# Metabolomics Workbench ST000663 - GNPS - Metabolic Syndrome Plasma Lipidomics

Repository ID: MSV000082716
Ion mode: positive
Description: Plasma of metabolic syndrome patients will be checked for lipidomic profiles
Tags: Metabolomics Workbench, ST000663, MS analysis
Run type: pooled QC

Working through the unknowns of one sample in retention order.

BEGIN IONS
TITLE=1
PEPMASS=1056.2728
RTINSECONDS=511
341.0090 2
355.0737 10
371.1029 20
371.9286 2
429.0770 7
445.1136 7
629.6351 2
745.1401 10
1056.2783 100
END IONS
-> Likely siloxane background ion. A better scan would help confirm this. (p = 0.93)

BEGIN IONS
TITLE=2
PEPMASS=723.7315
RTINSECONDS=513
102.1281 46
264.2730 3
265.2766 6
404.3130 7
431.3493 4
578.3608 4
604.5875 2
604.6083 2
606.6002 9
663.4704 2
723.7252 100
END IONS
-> Candidate ion formulas, none certain: C46H95N2O3+, score 0.17. Fragments with one fitting formula: 102.1281 C6H16N+.

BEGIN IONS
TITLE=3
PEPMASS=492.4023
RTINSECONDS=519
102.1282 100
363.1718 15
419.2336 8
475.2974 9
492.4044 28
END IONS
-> Candidate ion formulas, none certain: C30H54NO4+, score 0.36. Fragments with one fitting formula: 102.1282 C6H16N+.

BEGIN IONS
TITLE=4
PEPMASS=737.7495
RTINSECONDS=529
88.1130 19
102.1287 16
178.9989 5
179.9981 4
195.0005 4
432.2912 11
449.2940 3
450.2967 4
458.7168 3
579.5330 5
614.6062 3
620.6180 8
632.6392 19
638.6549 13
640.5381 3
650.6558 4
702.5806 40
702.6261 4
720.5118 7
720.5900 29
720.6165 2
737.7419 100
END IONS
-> Fragments with one fitting formula: 102.1287 C6H16N+, 88.1130 C5H14N+.

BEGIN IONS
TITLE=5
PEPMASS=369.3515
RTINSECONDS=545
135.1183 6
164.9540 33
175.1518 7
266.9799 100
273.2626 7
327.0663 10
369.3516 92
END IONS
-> Ion formula probably C27H45+. A better scan would help confirm this. Some main peaks are unassigned, so the spectrum may be mixed.

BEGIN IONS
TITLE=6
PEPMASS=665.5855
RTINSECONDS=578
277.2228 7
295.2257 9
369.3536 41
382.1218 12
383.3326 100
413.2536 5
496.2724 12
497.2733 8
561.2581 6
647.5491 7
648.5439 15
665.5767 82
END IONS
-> Candidate ion formulas, none certain: C45H77O3+, score 0.47.

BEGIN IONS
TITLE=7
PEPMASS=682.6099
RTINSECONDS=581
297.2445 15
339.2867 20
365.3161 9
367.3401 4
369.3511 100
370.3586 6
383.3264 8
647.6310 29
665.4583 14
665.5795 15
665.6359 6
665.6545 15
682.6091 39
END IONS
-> Likely the lipid CE 18:2;O (C45H76O3, [M+NH4]+). A better scan would help confirm this. (p = 0.77).
Annotated peaks: m/z 369.3511 C27H45+ | m/z 682.6091 precursor

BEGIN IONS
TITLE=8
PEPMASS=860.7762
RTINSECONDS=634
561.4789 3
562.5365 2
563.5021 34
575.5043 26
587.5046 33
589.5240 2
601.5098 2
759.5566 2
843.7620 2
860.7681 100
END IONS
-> Ion formula probably C54H102NO6+.
Annotated peaks: m/z 563.5021 C36H67O4+ | m/z 575.5043 C37H67O4+ | m/z 587.5046 C38H67O4+ | m/z 860.7681 precursor

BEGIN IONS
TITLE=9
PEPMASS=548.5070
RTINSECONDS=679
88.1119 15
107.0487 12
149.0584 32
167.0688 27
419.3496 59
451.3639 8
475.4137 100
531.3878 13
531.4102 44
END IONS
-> Tentatively Irganox 1076, CCCCCCCCCCCCCCCCCCOC(=O)CCc1cc(C(C)(C)C)c(O)c(C(C)(C)C)c1 or a related isomer (C35H62O3, [M+NH4]+). (p = 0.56).
Ranked candidates for C35H62O3 [M+NH4]+: Irganox 1076, CCCCCCCCCCCCCCCCCCOC(=O)CCc1cc(C(C)(C)C)c(O)c(C(C)(C)C)c1 0.56 | none of these 0.44
Annotated peaks: m/z 107.0487 C7H7O+ | m/z 419.3496 C27H47O3+ | m/z 475.4137 C31H55O3+

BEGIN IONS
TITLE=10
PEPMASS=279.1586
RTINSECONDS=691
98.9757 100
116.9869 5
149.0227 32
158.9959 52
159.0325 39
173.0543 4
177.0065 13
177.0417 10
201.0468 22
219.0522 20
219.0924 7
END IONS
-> Probably not a sample metabolite as such: calcium adduct ion, CaC10H27N2O4+. (p = 0.73)

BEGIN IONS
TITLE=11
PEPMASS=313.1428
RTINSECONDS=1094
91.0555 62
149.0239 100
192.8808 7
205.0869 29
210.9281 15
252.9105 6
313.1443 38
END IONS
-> Likely Benzyl butyl phthalate, CCCCOC(=O)c1ccccc1C(=O)OCc1ccccc1 or a close isomer (C19H20O4, [M+H]+). A better scan would help confirm this. (p = 0.80).
Ranked candidates for C19H20O4 [M+H]+: Benzyl butyl phthalate, CCCCOC(=O)c1ccccc1C(=O)OCc1ccccc1 0.80 | none of these 0.20
Annotated peaks: m/z 149.0239 C8H5O3+ | m/z 205.0869 C12H13O3+ | m/z 313.1443 precursor

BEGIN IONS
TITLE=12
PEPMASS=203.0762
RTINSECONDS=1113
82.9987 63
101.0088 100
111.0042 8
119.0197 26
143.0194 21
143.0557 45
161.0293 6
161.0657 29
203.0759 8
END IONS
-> Mass differences fit C2H2O to 161.0657, C2H4O2 to 143.0557.
